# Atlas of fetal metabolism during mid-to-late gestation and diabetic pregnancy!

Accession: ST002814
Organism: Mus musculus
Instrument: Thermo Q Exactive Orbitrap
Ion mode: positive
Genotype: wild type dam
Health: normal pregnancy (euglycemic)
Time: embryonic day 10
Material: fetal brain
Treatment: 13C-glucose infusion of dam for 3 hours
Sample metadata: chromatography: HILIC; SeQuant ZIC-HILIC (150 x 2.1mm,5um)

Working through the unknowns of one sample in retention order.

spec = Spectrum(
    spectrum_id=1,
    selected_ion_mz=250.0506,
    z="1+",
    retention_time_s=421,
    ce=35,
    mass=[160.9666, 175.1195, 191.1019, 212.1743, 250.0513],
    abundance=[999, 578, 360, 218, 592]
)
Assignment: The ion is C7H17KNO4S+. This ion alone may not settle the call.

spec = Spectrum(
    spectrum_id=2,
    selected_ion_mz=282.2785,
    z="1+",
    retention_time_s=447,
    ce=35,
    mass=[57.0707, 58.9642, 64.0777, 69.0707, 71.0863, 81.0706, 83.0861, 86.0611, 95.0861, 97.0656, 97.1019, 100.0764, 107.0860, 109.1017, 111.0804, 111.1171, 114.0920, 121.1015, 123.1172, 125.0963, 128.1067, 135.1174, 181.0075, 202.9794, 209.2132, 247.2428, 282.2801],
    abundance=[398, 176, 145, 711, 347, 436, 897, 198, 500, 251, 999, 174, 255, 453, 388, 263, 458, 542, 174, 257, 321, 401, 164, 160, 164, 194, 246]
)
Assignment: C18H36NO+; most likely C18H35NO as [M+H]+. No structure assigned. Likely class: Fatty Acyls.
Fragment ions: m/z 282.2801 C18H36NO+ precursor | m/z 247.2428 C18H31+ loss of H2O + NH3 | m/z 135.1174 C10H15+ | m/z 128.1067 C7H14NO+ | m/z 125.0963 C8H13O+ | m/z 123.1172 C9H15+ | m/z 121.1015 C9H13+ | m/z 114.0920 C6H12NO+ | m/z 111.1171 C8H15+ | m/z 111.0804 C7H11O+ | m/z 109.1017 C8H13+ | m/z 107.0860 C8H11+ | m/z 100.0764 C5H10NO+ | m/z 97.1019 C7H13+ | m/z 97.0656 C6H9O+ | m/z 95.0861 C7H11+ | m/z 86.0611 C4H8NO+ | m/z 83.0861 C6H11+ | m/z 81.0706 C6H9+ | m/z 71.0863 C5H11+ | m/z 69.0707 C5H9+ | m/z 57.0707 C4H9+

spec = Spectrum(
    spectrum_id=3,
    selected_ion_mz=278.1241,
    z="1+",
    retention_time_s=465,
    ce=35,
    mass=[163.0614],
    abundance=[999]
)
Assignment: Likely Queuine, Nc1nc2[nH]cc(CNC3C=CC(O)C3O)c2c(=O)[nH]1 (C12H15N5O3, [M+H]+). Likely class: Pyrrolopyrimidines.
Chance of each structure for C12H15N5O3 [M+H]+: Queuine, Nc1nc2[nH]cc(CNC3C=CC(O)C3O)c2c(=O)[nH]1 (82%) | not listed (18%)
Fragment ions: m/z 163.0614 C7H7N4O+
